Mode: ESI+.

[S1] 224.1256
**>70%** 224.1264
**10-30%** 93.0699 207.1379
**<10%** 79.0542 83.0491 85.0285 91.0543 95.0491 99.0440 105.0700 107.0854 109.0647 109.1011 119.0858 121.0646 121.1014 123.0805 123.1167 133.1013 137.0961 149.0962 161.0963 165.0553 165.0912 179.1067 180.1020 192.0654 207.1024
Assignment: Low-mass fragments fit 123.1167 C9H15+, 109.1011 C8H13+, 85.0285 C4H5O2+. No formula scored well. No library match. Eluted at 5.0 min.

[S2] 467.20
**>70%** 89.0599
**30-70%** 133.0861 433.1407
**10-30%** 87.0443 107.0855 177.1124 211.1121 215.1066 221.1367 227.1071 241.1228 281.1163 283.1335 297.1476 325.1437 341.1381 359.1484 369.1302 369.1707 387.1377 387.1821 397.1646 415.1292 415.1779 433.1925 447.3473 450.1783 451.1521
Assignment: Low-mass fragments fit 133.0861 C6H13O3+, 107.0855 C8H11+, 89.0599 C4H9O2+, 87.0443 C4H7O2+. No formula scored well. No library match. Eluted at 5.0 min.

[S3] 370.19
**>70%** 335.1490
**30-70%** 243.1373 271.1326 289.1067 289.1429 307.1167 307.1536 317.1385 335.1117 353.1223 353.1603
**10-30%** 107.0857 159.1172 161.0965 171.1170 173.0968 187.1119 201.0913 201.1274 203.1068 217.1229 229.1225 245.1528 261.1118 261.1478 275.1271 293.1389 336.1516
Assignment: Likely calcium adduct ion: CaC17H32NO5+. Eluted at 5.1 min.

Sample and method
Source given for the study: environmental samples
Mass spectrometer: Q Exactive
Preparation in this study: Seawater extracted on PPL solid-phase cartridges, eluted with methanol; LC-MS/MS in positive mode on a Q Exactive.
Extract: PPL solid-phase extraction
Material: seawater dissolved organic matter
Method: positive mode
Title: Marine DOM Hawaii K-Bay Survey
